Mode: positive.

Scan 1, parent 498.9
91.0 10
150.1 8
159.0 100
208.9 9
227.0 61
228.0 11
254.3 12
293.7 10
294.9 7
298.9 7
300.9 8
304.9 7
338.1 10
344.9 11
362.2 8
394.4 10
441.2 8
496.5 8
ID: Reads as inorganic or metal-containing ion. Confidence 0.65. RT = 601 s

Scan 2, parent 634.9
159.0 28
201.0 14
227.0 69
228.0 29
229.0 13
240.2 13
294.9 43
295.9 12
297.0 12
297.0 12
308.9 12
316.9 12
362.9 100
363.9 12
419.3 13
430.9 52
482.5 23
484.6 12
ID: Reads as inorganic or metal-containing ion. Confidence 0.65. RT = 599 s

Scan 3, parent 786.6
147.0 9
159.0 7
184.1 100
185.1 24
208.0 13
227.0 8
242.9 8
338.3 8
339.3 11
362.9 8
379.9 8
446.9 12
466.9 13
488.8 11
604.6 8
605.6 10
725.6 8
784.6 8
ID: Ion formula probably C44H85NO8P+. RT = 603 s

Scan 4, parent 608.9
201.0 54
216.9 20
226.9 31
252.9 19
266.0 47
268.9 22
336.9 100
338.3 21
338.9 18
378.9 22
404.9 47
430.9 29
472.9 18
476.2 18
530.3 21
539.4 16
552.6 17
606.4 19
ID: Reads as inorganic or metal-containing ion. Confidence 0.65. RT = 610 s

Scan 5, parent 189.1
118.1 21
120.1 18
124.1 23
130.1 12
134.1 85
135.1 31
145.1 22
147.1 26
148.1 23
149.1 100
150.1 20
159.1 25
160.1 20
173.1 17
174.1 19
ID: Ion formula probably C12H17N2+. A better scan would help confirm this. RT = 597 s

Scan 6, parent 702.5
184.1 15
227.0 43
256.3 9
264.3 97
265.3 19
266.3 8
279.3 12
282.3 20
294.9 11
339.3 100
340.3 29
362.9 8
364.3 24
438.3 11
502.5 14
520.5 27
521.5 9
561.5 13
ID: Ion formula probably C39H77NO7P+. A better scan would help confirm this. RT = 592 s

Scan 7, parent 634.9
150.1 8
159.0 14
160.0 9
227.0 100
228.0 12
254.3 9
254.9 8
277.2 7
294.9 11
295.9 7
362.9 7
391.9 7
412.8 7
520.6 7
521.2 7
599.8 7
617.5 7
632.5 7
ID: Reads as inorganic or metal-containing ion. Confidence 0.65. RT = 605 s

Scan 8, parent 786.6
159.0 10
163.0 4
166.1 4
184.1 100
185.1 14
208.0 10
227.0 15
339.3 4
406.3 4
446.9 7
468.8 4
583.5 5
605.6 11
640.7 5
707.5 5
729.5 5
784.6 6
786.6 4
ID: Ion formula probably C44H85NO8P+. RT = 598 s

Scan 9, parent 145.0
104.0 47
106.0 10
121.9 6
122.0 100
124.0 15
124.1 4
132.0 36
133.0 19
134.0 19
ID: Likely chromium adduct ion: CrC2H7NO3+. Confidence 0.86. RT = 608 s

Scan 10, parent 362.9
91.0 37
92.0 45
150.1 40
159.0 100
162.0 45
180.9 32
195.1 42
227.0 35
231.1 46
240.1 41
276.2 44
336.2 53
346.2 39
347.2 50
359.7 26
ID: Reads as inorganic or metal-containing ion. A better scan would help confirm this. Confidence 0.73. RT = 604 s

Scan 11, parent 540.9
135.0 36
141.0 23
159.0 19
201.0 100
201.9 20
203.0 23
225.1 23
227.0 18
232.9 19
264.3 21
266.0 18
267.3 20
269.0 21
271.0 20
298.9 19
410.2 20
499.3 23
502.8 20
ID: Reads as inorganic or metal-containing ion. Confidence 0.65. RT = 609 s

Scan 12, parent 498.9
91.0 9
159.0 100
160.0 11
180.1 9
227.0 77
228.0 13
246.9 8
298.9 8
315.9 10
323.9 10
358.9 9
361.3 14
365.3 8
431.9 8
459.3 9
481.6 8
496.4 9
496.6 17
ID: Reads as inorganic or metal-containing ion. Confidence 0.65. RT = 600 s

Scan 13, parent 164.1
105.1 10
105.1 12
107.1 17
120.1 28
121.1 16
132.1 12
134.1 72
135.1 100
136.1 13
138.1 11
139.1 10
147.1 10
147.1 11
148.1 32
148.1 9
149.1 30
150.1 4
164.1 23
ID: Likely formula C11H17N ([M+H]+, ion C11H18N+). RT = 592 s

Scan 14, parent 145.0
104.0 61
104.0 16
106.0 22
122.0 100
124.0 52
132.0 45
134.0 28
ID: Reads as inorganic or metal-containing ion. Confidence 0.80. RT = 605 s

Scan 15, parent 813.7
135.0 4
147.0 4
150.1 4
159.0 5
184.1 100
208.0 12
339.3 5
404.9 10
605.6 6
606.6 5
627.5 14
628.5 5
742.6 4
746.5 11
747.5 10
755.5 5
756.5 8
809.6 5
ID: Ion formula probably C47H94N2O6P+. Confidence 0.57. RT = 588 s

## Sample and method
Species: Homo sapiens
Mass spectrometer: maXis
Clinical group: cystic fibrosis
Method: maXis qTOF, positive mode
Material: sputum
Extract: ethyl acetate then methanol
Study: 4y longitudinal
Tags: cystic fibrosis, sputum
Repository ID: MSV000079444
